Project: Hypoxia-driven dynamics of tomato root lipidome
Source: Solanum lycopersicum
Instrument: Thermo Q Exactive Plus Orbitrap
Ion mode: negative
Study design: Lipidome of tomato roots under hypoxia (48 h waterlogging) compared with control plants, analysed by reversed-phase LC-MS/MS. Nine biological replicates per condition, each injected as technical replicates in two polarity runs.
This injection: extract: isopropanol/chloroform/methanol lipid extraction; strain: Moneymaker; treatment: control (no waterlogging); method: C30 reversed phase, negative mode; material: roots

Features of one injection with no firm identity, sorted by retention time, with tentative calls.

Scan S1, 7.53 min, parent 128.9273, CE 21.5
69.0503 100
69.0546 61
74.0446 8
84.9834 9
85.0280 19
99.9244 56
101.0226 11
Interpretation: Likely inorganic or metal-containing ion. This scan alone may not settle the call. The spectrum may be mixed.

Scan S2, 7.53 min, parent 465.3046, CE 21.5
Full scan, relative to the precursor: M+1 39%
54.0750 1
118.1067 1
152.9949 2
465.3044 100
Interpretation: Best ion formula, uncertain: C27H45O4S-. This scan alone may not settle the call.

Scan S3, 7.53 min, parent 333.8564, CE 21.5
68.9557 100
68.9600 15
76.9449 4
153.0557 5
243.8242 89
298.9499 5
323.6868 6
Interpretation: Likely inorganic or metal-containing ion.

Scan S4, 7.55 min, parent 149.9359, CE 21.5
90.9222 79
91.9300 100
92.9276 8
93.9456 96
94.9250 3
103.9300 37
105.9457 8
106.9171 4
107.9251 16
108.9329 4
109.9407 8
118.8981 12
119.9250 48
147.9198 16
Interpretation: Likely inorganic or metal-containing ion.

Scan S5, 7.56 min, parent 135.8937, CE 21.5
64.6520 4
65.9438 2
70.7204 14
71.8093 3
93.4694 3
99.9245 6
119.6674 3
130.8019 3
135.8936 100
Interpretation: Likely inorganic or metal-containing ion. This scan alone may not settle the call.

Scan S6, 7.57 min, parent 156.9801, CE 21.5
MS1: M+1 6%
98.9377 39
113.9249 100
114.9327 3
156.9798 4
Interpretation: Likely inorganic or metal-containing ion.

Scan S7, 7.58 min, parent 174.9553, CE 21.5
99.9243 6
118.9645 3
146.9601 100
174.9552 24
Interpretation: Likely inorganic or metal-containing ion.

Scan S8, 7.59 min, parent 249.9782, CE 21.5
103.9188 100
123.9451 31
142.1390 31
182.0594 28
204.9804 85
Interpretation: Likely inorganic or metal-containing ion. The spectrum may be mixed.

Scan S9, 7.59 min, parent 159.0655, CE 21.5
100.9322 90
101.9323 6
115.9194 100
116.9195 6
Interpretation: Likely inorganic or metal-containing ion. The spectrum may be mixed.

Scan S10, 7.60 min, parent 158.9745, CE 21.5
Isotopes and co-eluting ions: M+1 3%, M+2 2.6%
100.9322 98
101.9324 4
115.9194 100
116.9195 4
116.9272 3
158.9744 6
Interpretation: Likely inorganic or metal-containing ion.

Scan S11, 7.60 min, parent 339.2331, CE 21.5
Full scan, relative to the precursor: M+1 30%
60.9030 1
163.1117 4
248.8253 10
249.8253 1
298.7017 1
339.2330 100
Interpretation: The ion is C23H31O2-.

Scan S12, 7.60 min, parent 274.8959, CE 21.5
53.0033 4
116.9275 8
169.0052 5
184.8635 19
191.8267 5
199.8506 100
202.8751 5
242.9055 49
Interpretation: Likely inorganic or metal-containing ion.

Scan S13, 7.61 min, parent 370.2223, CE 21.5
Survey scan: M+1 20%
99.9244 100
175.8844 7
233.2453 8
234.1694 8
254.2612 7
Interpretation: Best ion formula, uncertain: C22H29N2O3-. The selected precursor is its M+1 isotope peak.

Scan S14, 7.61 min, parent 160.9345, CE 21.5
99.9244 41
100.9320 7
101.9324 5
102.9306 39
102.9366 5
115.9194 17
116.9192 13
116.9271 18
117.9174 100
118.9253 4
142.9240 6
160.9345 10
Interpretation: Likely inorganic or metal-containing ion. The spectrum may be mixed.

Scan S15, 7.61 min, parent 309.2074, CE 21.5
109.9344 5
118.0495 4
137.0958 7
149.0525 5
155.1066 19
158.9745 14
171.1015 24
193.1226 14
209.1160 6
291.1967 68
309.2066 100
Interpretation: The ion is C18H29O4-. This scan alone may not settle the call.
Assigned peaks: 309.2066 C18H29O4- (precursor); 291.1967 C18H27O3- (H2O lost); 193.1226 C12H17O2-
